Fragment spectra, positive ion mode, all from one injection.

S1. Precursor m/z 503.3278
264.268 / 161, 265.271 / 45, 307.109 / 128 C16H20O4P+, 335.140 / 116 C18H24O4P+, 363.171 / 376 C20H28O4P+, 391.203 / 999 C22H32O4P+, 419.234 / 45 C24H36O4P+, 447.265 / 413 C26H40O4P+, 503.327 / 44 C30H48O4P+ (precursor)
Which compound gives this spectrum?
Tentatively bis(2,4-ditert-butylphenyl) ethyl phosphate, CCOP(=O)(Oc1ccc(C(C)(C)C)cc1C(C)(C)C)Oc1ccc(C(C)(C)C)cc1C(C)(C)C (C30H47O4P, [M+H]+). Estimated probability 0.52. RT 43.9 min.
Chance of each structure for C30H47O4P [M+H]+: bis(2,4-ditert-butylphenyl) ethyl phosphate, CCOP(=O)(Oc1ccc(C(C)(C)C)cc1C(C)(C)C)Oc1ccc(C(C)(C)C)cc1C(C)(C)C 0.52; something else 0.48

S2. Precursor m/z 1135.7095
264.211 / 89, 502.479 / 122, 504.549 / 37, 520.562 / 245, 682.612 / 186 C45H80NO3+, 844.671 / 999
Which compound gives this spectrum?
Ion C57H103N2O20+, likely [M+H-H2O]+ of C57H104N2O21; structure open. This scan alone may not settle the call. Estimated probability 0.75. RT 44.0 min.
Chance of each structure for C57H104N2O21 [M+H-H2O]+: GM3 d18:1/16:0, CCCCCCCCCCCCCC=CC(O)C(COC1OC(CO)C(OC2OC(CO)C(O)C(OC3(C(=O)O)CC(O)C(NC(C)=O)C(C(O)C(O)CO)O3)C2O)C(O)C1O)NC(=O)CCCCCCCCCCCCCCC 0.21; something else 0.79

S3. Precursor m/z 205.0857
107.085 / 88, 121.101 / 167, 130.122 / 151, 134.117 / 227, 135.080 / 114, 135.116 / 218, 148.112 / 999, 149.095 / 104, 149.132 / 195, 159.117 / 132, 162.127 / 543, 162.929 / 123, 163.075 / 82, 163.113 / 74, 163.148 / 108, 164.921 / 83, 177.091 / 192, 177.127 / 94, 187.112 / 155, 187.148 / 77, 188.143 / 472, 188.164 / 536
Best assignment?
Tentative composition C12H13O3+. The call may need more than this one scan. RT 44.0 min.

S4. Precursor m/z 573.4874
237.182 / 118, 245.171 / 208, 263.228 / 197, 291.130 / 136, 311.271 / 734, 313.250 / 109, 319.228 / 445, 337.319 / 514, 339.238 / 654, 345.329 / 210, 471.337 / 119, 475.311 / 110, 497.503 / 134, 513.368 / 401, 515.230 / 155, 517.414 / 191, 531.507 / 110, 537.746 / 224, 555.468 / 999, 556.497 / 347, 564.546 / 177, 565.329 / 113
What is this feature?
Tentative composition C37H65O4+. RT 44.0 min.

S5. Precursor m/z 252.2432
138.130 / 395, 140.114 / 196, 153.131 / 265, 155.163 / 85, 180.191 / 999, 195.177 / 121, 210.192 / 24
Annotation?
Composition C15H30N3+; not identified further. This scan alone may not settle the call. Some main peaks are unassigned, so the spectrum may be mixed. RT 44.1 min.

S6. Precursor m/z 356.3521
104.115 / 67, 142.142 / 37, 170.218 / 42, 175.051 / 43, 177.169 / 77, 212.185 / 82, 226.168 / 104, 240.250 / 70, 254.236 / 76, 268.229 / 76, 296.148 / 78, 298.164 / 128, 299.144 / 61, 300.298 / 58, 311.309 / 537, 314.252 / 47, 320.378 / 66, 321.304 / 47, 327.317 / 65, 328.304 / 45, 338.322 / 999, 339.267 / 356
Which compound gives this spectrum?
Tentative composition C22H46NO2+. RT 44.1 min.

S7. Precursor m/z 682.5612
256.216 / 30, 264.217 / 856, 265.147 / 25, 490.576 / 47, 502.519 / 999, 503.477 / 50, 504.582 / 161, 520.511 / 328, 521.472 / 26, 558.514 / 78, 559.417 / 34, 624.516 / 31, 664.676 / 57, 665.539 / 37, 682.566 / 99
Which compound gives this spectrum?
Reads as inorganic or metal-containing ion. Estimated probability 0.80. RT 44.2 min.

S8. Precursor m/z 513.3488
401.224 / 131 C24H34O3P+, 457.286 / 999 C28H42O3P+, 513.349 / 214 C32H50O3P+ (precursor)
Identity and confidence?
Tentative composition C32H50O3P+. Estimated probability 0.72. RT 44.2 min.
Chance of each structure for C32H49O3P [M+H]+: CC(C)COp1oc2c(C(C)(C)C)cc(C(C)(C)C)cc2c2cc(C(C)(C)C)cc(C(C)(C)C)c2o1 0.12; CCCCOp1oc2c(C(C)(C)C)cc(C(C)(C)C)cc2c2cc(C(C)(C)C)cc(C(C)(C)C)c2o1 (in silico) 0.08; CC(C)COp1oc2c(CC(C)C)cc(CC(C)C)cc2c2cc(CC(C)C)cc(CC(C)C)c2o1 0.04; something else 0.76

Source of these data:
Sample origin: Homo sapiens
Acquired on: LTQ Orbitrap Velos
Method: lipidomics, positive mode, LTQ Orbitrap Velos, HSS T3 column
Treatment: icMERS-CoV infection
Time: 0 h
Extract: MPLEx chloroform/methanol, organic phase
Material: primary human airway epithelial cells
Title: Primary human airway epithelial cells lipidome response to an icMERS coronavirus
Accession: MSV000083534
